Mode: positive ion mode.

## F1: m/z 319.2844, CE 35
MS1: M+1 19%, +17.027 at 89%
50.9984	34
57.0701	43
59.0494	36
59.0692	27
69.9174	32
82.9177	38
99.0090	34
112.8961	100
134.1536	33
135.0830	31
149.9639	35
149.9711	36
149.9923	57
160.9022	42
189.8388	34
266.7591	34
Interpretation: Best ion formula, uncertain: C18H39O4+. This ion alone may not settle the call. Some main peaks are unassigned, so the spectrum may be mixed. Observed at 710 s.

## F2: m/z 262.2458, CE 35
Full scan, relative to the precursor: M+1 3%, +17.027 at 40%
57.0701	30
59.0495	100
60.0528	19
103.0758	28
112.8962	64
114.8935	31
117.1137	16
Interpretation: Likely formula C15H32O3 ([M+H]+, ion C15H33O3+). Class: Organooxygen compounds. What was isolated is the M+1 isotope of that ion. Confidence 0.89. Observed at 711 s.

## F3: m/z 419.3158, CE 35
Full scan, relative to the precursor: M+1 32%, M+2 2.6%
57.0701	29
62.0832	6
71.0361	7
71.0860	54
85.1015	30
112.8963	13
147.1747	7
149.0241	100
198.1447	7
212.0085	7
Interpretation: Formula candidates: C26H43O4+ (score 0.74, explains 63%). The first would be C26H42O4 as [M+H]+. Assuming C26H43O4+: fragments: 149.0241 C8H5O3+, 85.1015 C6H13+, 71.0860 C5H11+, 57.0701 C4H9+. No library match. Observed at 711 s.

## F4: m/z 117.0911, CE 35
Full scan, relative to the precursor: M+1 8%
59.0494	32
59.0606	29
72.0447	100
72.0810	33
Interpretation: Likely formula C6H12O2 ([M+H]+, ion C6H13O2+). Some main peaks are unassigned, so the spectrum may be mixed. Observed at 712 s.

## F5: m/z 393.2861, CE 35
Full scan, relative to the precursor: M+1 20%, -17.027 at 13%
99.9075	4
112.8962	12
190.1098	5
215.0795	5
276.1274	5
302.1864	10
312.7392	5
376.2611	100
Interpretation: Tentatively CC(C)(C)C(=O)Nc1cc(NC(=O)C(C)(C)C)cc(NC(=O)C(C)(C)C)c1 (C21H33N3O3, [M+NH4]+). Class: Benzene and substituted derivatives. A better scan would help confirm this. Confidence 0.55. Observed at 712 s.
Structure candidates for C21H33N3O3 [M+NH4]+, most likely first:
  CC(C)(C)C(=O)Nc1cc(NC(=O)C(C)(C)C)cc(NC(=O)C(C)(C)C)c1 55%
  something else 45%
Peak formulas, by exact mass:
  m/z 376.2611 C21H34N3O3+ loss of NH3

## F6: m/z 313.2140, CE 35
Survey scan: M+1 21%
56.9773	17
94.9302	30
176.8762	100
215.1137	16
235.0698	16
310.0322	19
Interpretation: Ion formula C16H34KO3+; adduct and structure open. This ion alone may not settle the call. Some main peaks are unassigned, so the spectrum may be mixed. Observed at 712 s.

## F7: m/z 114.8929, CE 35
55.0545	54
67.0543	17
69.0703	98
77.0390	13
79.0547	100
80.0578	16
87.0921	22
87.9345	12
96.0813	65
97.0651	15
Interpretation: No formula scored well. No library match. The spectrum may be mixed. Observed at 712 s.

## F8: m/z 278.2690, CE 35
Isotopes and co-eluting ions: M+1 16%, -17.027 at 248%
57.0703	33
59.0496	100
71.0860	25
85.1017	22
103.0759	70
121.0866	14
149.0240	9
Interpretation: Tentatively 1-[2-(2-methoxyethoxy)ethoxy]decane, CCCCCCCCCCOCCOCCOC or a related isomer (C15H32O3, [M+NH4]+). Class: Organooxygen compounds. Confidence 0.52. Observed at 713 s.
Structure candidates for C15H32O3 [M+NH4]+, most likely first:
  1-[2-(2-methoxyethoxy)ethoxy]decane, CCCCCCCCCCOCCOCCOC 52%
  2-(1-decoxypropan-2-yloxy)ethanol, CCCCCCCCCCOCC(C)OCCO 4%
  something else 44%
Peak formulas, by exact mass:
  m/z 57.0703 C4H9+
  m/z 59.0496 C3H7O+
  m/z 71.0860 C5H11+
  m/z 85.1017 C6H13+
  m/z 103.0759 C5H11O2+
  m/z 121.0866 C5H13O3+

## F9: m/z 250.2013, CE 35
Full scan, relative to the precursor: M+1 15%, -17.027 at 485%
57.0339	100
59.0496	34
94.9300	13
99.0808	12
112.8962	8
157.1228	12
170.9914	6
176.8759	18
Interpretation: Best ion formula, uncertain: C12H28NO4+. Confidence 0.67. Observed at 713 s.
Structure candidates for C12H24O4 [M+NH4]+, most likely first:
  C=CCOCC(C)OCC(C)OCC(C)O 31%
  2-[2-(2-prop-2-enoxypropoxy)propoxy]propan-1-ol, C=CCOC(C)COC(C)COC(C)CO 5%
  something else 64%
Peak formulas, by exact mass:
  m/z 57.0339 C3H5O+
  m/z 59.0496 C3H7O+
  m/z 99.0808 C6H11O+
  m/z 157.1228 C9H17O2+ loss of C3H11NO2

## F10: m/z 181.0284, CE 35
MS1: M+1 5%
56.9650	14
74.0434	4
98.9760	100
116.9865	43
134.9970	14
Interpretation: Likely inorganic or metal-containing ion. Confidence 0.80. Observed at 713 s.

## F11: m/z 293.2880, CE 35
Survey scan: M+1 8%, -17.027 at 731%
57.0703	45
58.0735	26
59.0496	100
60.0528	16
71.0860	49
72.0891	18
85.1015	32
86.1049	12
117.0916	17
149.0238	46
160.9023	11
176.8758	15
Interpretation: Likely formula C16H34O3 ([M+NH4]+, ion C16H38NO3+). What was isolated is the M+1 isotope of that ion. Confidence 0.89. Observed at 713 s.

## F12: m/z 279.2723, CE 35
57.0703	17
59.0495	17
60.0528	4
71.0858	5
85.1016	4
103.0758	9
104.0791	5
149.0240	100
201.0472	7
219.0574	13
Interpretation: Ion formula C15H36NO3+; adduct and structure open. What was isolated is the M+1 isotope of that ion. The spectrum may be mixed. Observed at 714 s.

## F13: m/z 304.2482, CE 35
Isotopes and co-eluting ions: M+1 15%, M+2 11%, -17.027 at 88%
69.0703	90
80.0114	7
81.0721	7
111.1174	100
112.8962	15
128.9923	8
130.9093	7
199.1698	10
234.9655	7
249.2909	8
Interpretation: Likely 2,2,4-Trimethyl-1,3-pentadienol diisobutyrate, CC(C)C(=O)OCC(C)(C)C(OC(=O)C(C)C)C(C)C (C16H30O4, [M+NH4]+). Class: Carboxylic acids and derivatives. Confidence 0.89. Observed at 714 s.
Structure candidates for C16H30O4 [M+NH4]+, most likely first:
  2,2,4-Trimethyl-1,3-pentadienol diisobutyrate, CC(C)C(=O)OCC(C)(C)C(OC(=O)C(C)C)C(C)C 89%
  something else 11%
Peak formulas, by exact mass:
  m/z 69.0703 C5H9+
  m/z 111.1174 C8H15+
  m/z 199.1698 C12H23O2+

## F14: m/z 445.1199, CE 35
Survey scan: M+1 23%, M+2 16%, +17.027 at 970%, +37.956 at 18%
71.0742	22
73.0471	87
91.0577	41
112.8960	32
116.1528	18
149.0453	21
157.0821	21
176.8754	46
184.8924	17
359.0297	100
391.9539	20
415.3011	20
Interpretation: Likely siloxane background ion. Confidence 0.95. Observed at 714 s.

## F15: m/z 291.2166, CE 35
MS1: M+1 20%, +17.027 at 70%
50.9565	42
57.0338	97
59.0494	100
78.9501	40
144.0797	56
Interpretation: Best ion formula, uncertain: C15H31O5+. Confidence 0.61. Observed at 714 s.
Structure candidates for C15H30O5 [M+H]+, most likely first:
  2-[2-[2-(2-prop-2-enoxypropoxy)propoxy]propoxy]propan-1-ol, C=CCOC(C)COC(C)COC(C)COC(C)CO 10%
  something else 90%
Peak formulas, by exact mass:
  m/z 57.0338 C3H5O+
  m/z 59.0494 C3H7O+

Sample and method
Organism or sample type: Vibrio cholerae
Instrument: Thermo Fusion Orbitrap
Run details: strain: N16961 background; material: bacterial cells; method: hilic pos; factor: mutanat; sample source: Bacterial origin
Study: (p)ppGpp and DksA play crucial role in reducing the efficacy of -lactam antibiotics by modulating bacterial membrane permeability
